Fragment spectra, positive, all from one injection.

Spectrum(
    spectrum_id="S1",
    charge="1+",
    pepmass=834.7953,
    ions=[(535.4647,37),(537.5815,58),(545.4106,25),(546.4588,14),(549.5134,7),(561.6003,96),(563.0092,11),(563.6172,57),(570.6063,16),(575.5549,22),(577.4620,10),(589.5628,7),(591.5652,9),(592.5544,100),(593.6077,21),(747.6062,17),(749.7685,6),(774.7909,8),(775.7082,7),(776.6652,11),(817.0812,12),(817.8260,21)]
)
Best ion formula, uncertain: C53H104NO5+. RT 28.6 min.

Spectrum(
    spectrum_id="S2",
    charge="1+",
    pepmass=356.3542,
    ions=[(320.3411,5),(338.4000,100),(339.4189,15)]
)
Ion formula C22H46NO2+; adduct and structure open. Some main peaks are unassigned, so the spectrum may be mixed. RT 28.6 min.

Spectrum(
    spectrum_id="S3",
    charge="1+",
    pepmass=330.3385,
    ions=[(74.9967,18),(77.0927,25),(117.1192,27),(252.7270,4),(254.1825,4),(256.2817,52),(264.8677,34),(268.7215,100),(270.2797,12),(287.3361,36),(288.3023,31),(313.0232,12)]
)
Ion formula C20H44NO2+; adduct and structure open. Some main peaks are unassigned, so the spectrum may be mixed. RT 28.7 min.

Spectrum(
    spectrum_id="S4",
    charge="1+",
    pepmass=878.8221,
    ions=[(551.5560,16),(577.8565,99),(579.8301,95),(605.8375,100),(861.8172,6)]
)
Best ion formula, uncertain: C55H108NO6+. A better scan would help confirm this. Some main peaks are unassigned, so the spectrum may be mixed. RT 28.7 min.

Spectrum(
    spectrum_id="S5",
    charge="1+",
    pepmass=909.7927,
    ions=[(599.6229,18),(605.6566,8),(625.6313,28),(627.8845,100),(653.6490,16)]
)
Ion formula C57H106NaO6+; adduct and structure open. A better scan would help confirm this. RT 28.7 min.

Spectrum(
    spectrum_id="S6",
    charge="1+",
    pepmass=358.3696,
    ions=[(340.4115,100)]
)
Ion formula C22H48NO2+; adduct and structure open. Some main peaks are unassigned, so the spectrum may be mixed. RT 28.7 min.

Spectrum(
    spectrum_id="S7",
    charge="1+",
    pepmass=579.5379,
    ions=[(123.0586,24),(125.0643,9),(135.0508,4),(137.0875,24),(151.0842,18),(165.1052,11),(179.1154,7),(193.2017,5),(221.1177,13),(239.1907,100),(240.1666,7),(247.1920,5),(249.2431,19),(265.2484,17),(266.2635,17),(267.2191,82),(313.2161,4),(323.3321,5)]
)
Ion formula C37H71O4+; adduct and structure open. A better scan would help confirm this. Some main peaks are unassigned, so the spectrum may be mixed. RT 28.8 min.

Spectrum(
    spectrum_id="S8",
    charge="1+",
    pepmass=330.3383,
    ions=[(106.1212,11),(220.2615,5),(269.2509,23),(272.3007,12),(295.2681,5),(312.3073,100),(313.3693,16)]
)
Best ion formula, uncertain: C20H44NO2+. Some main peaks are unassigned, so the spectrum may be mixed. RT 28.8 min.

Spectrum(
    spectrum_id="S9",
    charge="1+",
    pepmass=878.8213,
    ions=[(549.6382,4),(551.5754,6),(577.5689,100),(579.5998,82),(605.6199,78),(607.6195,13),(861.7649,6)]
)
Ion formula C55H108NO6+; adduct and structure open. A better scan would help confirm this. RT 28.8 min.

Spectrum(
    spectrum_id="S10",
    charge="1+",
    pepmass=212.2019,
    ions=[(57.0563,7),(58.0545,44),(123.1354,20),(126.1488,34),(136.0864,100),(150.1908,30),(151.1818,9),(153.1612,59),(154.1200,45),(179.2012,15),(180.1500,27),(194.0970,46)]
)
Best ion formula, uncertain: C13H26NO+. Some main peaks are unassigned, so the spectrum may be mixed. RT 28.9 min.

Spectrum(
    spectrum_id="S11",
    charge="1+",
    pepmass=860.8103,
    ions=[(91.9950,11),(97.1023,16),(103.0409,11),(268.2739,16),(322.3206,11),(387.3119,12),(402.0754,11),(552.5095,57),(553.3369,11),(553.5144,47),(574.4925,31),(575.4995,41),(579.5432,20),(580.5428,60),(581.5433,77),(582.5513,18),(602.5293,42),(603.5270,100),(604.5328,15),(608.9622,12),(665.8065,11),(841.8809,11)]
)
Best ion formula, uncertain: C55H106NO5+. RT 28.9 min.

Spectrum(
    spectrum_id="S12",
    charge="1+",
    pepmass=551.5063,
    ions=[(95.0861,68,"C7H11+"),(97.1018,23,"C7H13+"),(109.1018,44,"C8H13+"),(111.1175,9,"C8H15+"),(123.1176,23,"C9H15+"),(125.1330,4,"C9H17+"),(137.1334,13,"C10H17+"),(151.1491,6,"C11H19+"),(165.1651,3,"C12H21+"),(221.2277,7,"C16H29+"),(239.2384,35,"C16H31O+"),(252.2706,4),(338.3069,3),(439.2063,5),(495.2683,9),(551.5045,100,"C35H67O4+ precursor")]
)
Ion formula C35H67O4+; adduct and structure open. Class: Glycerolipids. Confidence 1.00. RT 28.9 min.

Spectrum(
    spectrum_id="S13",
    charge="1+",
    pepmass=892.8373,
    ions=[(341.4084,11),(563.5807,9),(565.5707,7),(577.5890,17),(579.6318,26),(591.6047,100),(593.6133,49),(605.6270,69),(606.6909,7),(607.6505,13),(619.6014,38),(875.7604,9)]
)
Best ion formula, uncertain: C56H110NO6+. A better scan would help confirm this. RT 29.0 min.

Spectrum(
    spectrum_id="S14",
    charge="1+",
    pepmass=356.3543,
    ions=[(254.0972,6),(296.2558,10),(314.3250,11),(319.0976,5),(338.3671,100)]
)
Best ion formula, uncertain: C22H46NO2+. Some main peaks are unassigned, so the spectrum may be mixed. RT 29.1 min.

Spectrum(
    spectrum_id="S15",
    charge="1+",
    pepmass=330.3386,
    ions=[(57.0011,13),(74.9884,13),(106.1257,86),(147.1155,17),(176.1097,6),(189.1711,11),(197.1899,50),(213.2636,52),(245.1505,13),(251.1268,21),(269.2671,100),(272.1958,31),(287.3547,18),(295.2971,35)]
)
Best ion formula, uncertain: C20H44NO2+. Some main peaks are unassigned, so the spectrum may be mixed. RT 29.1 min.

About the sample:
Source: Homo sapiens
Mass spectrometer: LTQ Orbitrap Velos
Preparation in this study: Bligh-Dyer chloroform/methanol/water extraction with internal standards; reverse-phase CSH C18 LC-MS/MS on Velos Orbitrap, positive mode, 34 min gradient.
Strain: HEK293T
Treatment: viral protein NSP4 plasmid
Material: cells
Time: 48 h
Data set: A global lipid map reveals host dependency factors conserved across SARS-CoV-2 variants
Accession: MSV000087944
